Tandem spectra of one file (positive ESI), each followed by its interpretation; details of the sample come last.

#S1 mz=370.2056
#1 79.0550	65 <C6H7+>
#2 86.0066	161 <C3H4NS+>
#3 91.0545	123 <C7H7+>
#4 93.0695	79 <C7H9+>
#5 95.0875	108
#6 101.0614	44
#7 105.0712	102 <C8H9+>
#8 107.0861	88 <C8H11+>
#9 109.1033	46
#10 116.0695	86
#11 119.0866	113 <C9H11+>
#12 131.0160	75 <C5H7O2S+>
#13 131.0860	47 <C10H11+>
#14 132.0119	999 <C4H6NO2S+>
#15 133.0157	66
#16 133.1014	145 <C10H13+>
#17 134.0993	52 <C6H16NS+>
#18 135.1178	85 <C10H15+>
#19 145.1015	79 <C11H13+>
#20 146.0277	74 <C5H8NO2S+>
#21 159.1199	55 <C9H19S+>
#22 160.0430	71 <C6H10NO2S+>
#23 161.1319	48
#24 163.1484	53 <C12H19+>
#25 185.1329	44 <C14H17+>
#26 189.1628	94
#27 192.0339	44 <C6H10NO4S+>
#28 199.1470	60
#29 264.1779	218 <C16H26NS+>
#30 265.1844	63 <C13H29O3S+>
#31 310.1853	398 <C17H28NO2S+>
#32 311.1879	63
#33 324.1996	349 <C18H30NO2S+>
#34 325.2044	78
#35 355.2612	95
#36 370.2036	133 <C19H32NO4S+ (precursor)>
Interpretation: Ion C19H32NO4S+, likely [M+H]+ of C19H31NO4S; structure open. Class: Carboxylic acids and derivatives. It comes off at 5.1 min.

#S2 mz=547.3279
#1 83.0857	10
#2 243.1467	13
#3 255.1505	302 <C16H19N2O+>
#4 256.1567	79
#5 257.1566	13
#6 271.1436	20
#7 272.1530	10
#8 313.1554	11
#9 362.2263	26
#10 363.2347	15
#11 395.2290	12
#12 404.2288	14
#13 420.2301	16
#14 422.2445	999 <C25H32N3O3+>
#15 423.2484	296
#16 424.2485	54
#17 544.3332	19
#18 545.3474	120
#19 547.3277	251 <C32H43N4O4+ (precursor)>
Interpretation: Ion C32H43N4O4+, likely [M+H]+ of C32H42N4O4; structure open. Class: Tetrapyrroles and derivatives. It comes off at 5.1 min.

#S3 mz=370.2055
#1 81.0702	63 <C6H9+>
#2 86.0058	162 <C3H4NS+>
#3 91.0547	78 <C7H7+>
#4 93.0705	79 <C7H9+>
#5 95.0857	78 <C7H11+>
#6 105.0714	144
#7 107.0850	89 <C8H11+>
#8 109.1016	66 <C8H13+>
#9 116.0719	107 <C5H10NO2+>
#10 119.0863	149 <C9H11+>
#11 121.1002	67
#12 131.0161	97 <C5H7O2S+>
#13 132.0119	999 <C4H6NO2S+>
#14 133.1012	117 <C10H13+>
#15 145.1012	123 <C11H13+>
#16 146.0279	79 <C5H8NO2S+>
#17 147.1175	105 <C11H15+>
#18 159.1161	91
#19 161.1339	89 <C12H17+>
#20 187.1479	61 <C14H19+>
#21 189.1641	139 <C14H21+>
#22 192.0315	71
#23 199.1485	92 <C15H19+>
#24 206.1904	64 <C14H24N+>
#25 213.1659	78
#26 221.1380	138
#27 239.1801	69 <C18H23+>
#28 254.2029	77
#29 264.1799	309 <C16H26NS+>
#30 265.1819	68
#31 310.1839	539 <C17H28NO2S+>
#32 311.1854	76
#33 324.2008	368 <C18H30NO2S+>
#34 325.2040	76
#35 355.2628	373
#36 370.2048	334 <C19H32NO4S+ (precursor)>
Interpretation: Ion formula probably C19H32NO4S+. It comes off at 5.1 min.

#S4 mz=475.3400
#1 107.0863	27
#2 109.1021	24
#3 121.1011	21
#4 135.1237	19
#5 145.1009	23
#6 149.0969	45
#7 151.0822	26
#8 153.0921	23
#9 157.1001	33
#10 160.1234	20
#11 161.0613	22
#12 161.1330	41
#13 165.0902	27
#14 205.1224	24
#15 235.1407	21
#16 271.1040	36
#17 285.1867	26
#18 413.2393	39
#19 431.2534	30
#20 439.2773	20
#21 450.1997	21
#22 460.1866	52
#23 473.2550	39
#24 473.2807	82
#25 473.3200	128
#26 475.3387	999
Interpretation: Ion formula probably C27H48NaO5+. This ion alone may not settle the call. It comes off at 5.2 min.

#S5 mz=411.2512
#1 69.0358	11
#2 79.0558	8
#3 91.0543	24 <C7H7+>
#4 103.0524	9
#5 107.0856	13 <C8H11+>
#6 109.1016	10
#7 111.0448	9
#8 117.0711	11 <C9H9+>
#9 119.0863	256 <C9H11+>
#10 135.0822	50
#11 147.0665	14 <C6H11O4+>
#12 147.1188	10
#13 165.0572	9
#14 177.0911	9
#15 185.1335	12 <C14H17+>
#16 199.1475	14
#17 213.1677	12
#18 215.1756	9
#19 229.1591	11 <C16H21O+>
#20 309.2582	17 <C23H33+>
#21 327.2671	9
#22 337.2479	14
#23 355.2639	16
#24 357.2716	10
#25 411.2516	999 <C24H36NaO4+ (precursor)>
Interpretation: Tentatively 3,12-Diketocholanic acid, CC(CCC(=O)O)C1CCC2C3CCC4CC(=O)CCC4(C)C3CC(=O)C12C (C24H36O4, [M+Na]+). It comes off at 5.6 min.
Ranked candidates for C24H36O4 [M+Na]+: 3,12-Diketocholanic acid, CC(CCC(=O)O)C1CCC2C3CCC4CC(=O)CCC4(C)C3CC(=O)C12C 0.53; 3,7-Diketocholanic acid, CC(CCC(=O)O)C1CCC2C3C(=O)CC4CC(=O)CCC4(C)C3CCC12C 0.11; 3,6-Diketocholanic acid, CC(CCC(=O)O)C1CCC2C3CC(=O)C4CC(=O)CCC4(C)C3CCC12C 0.09; none of these 0.27

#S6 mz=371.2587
#1 95.0867	110 <C7H11+>
#2 105.0703	165 <C8H9+>
#3 109.1018	100 <C8H13+>
#4 119.0882	137
#5 121.1010	145 <C9H13+>
#6 131.0847	142
#7 133.1031	174
#8 135.1171	145 <C10H15+>
#9 143.0880	105
#10 145.1024	509 <C11H13+>
#11 147.1170	617 <C11H15+>
#12 148.1203	105
#13 157.1033	153
#14 159.1171	325 <C12H15+>
#15 161.1322	211 <C12H17+>
#16 171.1172	185 <C13H15+>
#17 173.1343	166
#18 175.1146	87
#19 185.1331	160 <C14H17+>
#20 187.1492	146 <C14H19+>
#21 197.1314	98
#22 199.1480	311 <C15H19+>
#23 201.1643	114 <C15H21+>
#24 211.1512	150
#25 213.1647	318 <C16H21+>
#26 215.1759	104
#27 225.1621	91
#28 227.1783	150
#29 247.1651	125
#30 261.1861	164 <C17H25O2+>
#31 285.2205	133
#32 319.2409	115
#33 325.2543	272 <C23H33O+>
#34 337.2524	319
#35 355.2646	999
#36 356.2663	135
Interpretation: The ion is C24H35O3+. Class: Steroids and steroid derivatives. It comes off at 5.6 min.

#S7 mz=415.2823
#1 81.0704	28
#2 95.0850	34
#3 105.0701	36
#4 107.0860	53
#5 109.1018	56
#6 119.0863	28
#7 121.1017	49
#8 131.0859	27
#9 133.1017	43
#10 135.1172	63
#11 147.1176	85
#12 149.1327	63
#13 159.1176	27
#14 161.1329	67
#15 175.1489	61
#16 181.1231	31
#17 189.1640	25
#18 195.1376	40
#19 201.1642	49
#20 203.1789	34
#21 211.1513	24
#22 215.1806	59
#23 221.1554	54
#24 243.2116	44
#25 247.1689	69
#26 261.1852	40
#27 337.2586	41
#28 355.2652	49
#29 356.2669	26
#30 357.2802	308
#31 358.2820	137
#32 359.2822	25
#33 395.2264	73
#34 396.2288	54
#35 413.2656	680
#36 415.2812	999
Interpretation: The ion is C24H40NaO4+. It comes off at 5.9 min.

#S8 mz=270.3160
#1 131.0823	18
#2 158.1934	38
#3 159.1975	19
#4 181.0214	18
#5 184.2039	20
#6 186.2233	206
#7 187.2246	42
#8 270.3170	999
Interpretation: The ion is C18H40N+. This scan alone may not settle the call. It comes off at 5.9 min.

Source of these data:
Organism: Homo sapiens
Mass spectrometer: maXis
Preparation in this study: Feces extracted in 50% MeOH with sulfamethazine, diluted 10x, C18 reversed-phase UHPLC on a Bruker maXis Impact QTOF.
Method: C18 RP-UHPLC, Bruker maXis Impact
Treatment: no buffer
Clinical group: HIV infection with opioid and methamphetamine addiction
Extract: 50% methanol
Material: feces
Study: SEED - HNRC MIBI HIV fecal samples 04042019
